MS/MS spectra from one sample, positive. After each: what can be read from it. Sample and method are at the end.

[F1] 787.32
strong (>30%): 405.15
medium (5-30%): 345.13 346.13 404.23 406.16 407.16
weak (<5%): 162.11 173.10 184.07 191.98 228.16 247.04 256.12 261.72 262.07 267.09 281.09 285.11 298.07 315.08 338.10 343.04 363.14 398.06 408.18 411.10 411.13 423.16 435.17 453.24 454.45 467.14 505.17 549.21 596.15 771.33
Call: Tentative composition C38H52NaO16+. Retention time: 147 s.

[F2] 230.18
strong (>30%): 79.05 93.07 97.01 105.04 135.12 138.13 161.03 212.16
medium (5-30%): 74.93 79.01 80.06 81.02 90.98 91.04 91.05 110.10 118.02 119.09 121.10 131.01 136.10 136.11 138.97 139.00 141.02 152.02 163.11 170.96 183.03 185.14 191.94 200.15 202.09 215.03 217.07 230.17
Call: Tentative composition C12H24NO3+. Retention time: 147 s.

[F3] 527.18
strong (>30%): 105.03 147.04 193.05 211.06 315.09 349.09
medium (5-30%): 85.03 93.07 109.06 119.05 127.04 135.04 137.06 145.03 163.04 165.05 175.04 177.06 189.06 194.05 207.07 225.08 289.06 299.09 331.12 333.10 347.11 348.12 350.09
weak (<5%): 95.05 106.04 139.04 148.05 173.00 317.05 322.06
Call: Likely formula C24H30O13 ([M+H]+, ion C24H31O13+). Retention time: 150 s.
Ranked candidates for C24H30O13 [M+H]+: COC(=O)C1=COC(OC2OC(CO)C(O)C(O)C2O)C2C(COC(=O)c3ccccc3)C(O)C(O)C12: 30% | COC(=O)C1=COC(OC2OC(CO)C(O)C(O)C2O)C2C1(O)CC(OC(=O)c1ccccc1)C2(C)O: 4% | COC(=O)C1=COC(OC2OC(CO)C(O)C(O)C2O)C2C(CO)C(O)C(OC(=O)c3ccccc3)C12 (in silico): 3% | other: 63%

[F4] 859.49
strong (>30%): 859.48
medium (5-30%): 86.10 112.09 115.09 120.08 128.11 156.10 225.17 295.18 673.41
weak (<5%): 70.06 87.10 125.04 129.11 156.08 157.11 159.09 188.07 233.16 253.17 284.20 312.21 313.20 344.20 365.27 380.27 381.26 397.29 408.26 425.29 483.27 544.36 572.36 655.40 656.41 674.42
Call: Tentatively Malpinin A, CC=C(NC(=O)C(Cc1ccccc1)NC(=O)C(CC(C)C)NC(=O)C(CCCNC(=N)N)NC(=O)C(CC(C)C)NC(C)=O)C(=O)NC(Cc1c[nH]c2ccccc12)C(=O)O or a related isomer (C44H62N10O8, [M+H]+). Retention time: 181 s.
Ranked candidates for C44H62N10O8 [M+H]+: Malpinin A, CC=C(NC(=O)C(Cc1ccccc1)NC(=O)C(CC(C)C)NC(=O)C(CCCNC(=N)N)NC(=O)C(CC(C)C)NC(C)=O)C(=O)NC(Cc1c[nH]c2ccccc12)C(=O)O: 39% | other: 61%

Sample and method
Instrument: Maxis II HD Bruker q-TOF
Preparation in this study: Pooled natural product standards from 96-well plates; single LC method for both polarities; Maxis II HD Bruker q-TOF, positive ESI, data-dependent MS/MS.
Run type: standard
Dataset: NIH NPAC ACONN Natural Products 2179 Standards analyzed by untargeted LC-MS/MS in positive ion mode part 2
